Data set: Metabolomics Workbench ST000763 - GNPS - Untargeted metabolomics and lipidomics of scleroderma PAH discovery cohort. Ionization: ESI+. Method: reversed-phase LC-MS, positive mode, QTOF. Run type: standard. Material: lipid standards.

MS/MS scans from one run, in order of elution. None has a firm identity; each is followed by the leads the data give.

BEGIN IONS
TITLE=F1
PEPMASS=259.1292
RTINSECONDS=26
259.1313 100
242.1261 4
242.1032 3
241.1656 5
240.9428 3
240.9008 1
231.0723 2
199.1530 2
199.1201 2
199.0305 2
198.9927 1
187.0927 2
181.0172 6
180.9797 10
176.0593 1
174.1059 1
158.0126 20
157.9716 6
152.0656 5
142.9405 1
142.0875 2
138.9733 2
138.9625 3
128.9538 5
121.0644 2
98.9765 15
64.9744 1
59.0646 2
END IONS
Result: Mass differences fit NH3 to 242.1032. Small ions: 142.0875 C7H12NO2+. No formula scored well. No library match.

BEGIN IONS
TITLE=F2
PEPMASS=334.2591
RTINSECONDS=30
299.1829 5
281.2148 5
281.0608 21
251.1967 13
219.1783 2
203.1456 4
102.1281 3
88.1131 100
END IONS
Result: Best ion formula, uncertain: C17H36NO5+. Another ion of the same compound would help confirm this. Estimated probability 0.76.
Assigned peaks: m/z 88.1131 C5H14N+

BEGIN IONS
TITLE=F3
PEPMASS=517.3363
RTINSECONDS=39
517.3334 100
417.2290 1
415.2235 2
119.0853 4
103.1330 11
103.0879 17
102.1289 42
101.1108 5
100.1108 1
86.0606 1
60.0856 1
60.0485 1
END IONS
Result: Small ions: 119.0853 C9H11+, 103.0879 C4H11N2O+, 102.1289 C6H16N+. No formula scored well. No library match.

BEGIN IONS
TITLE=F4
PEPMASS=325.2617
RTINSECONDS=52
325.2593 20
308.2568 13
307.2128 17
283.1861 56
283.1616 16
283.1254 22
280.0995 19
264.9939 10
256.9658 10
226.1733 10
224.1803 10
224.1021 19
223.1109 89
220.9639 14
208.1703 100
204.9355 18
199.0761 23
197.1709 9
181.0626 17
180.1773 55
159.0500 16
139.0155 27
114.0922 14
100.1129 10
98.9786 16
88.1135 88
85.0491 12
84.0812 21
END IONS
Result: Small ions: 114.0922 C6H12NO+, 100.1129 C6H14N+, 84.0812 C5H10N+. Possible markers: 84.0812 (lysine or pipecolate immonium). No formula scored well. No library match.

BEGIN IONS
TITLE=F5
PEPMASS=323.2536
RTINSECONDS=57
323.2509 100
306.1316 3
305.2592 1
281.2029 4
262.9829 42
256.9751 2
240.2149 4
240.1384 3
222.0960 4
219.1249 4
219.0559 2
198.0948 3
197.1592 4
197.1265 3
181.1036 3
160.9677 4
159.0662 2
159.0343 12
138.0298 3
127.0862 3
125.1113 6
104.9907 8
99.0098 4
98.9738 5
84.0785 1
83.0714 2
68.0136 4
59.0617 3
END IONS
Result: Small ions: 68.0136 C3H2NO+, 59.0617 C2H7N2+. No formula scored well. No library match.

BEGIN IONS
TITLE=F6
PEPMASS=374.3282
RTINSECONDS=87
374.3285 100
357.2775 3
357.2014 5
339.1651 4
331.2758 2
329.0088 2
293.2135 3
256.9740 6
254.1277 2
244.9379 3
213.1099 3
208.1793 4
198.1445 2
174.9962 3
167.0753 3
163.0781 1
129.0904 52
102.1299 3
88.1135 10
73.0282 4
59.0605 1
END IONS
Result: Best ion formula, uncertain: C21H44NO4+. A better scan would help confirm this. Estimated probability 0.67.
Assigned peaks: m/z 374.3285 C21H44NO4+ (precursor) | m/z 129.0904 C7H13O2+ | m/z 73.0282 C3H5O2+

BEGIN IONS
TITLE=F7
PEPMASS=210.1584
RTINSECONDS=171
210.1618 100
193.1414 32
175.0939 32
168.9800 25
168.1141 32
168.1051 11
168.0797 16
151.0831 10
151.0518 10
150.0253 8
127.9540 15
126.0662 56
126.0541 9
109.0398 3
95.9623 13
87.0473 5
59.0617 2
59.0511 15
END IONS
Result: Best ion formula, uncertain: C11H20N3O+. A better scan would help confirm this.

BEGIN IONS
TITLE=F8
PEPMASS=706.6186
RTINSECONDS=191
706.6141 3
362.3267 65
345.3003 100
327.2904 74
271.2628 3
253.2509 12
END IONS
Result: A weak lead: MG 17:0, C20H40O4, [2M+NH4]+. Another ion of the same compound would help confirm this. Estimated probability 0.62.
Assigned peaks: m/z 706.6141 C40H84NO8+ (precursor) | m/z 362.3267 C20H44NO4+ | m/z 345.3003 C20H41O4+ | m/z 327.2904 C20H39O3+
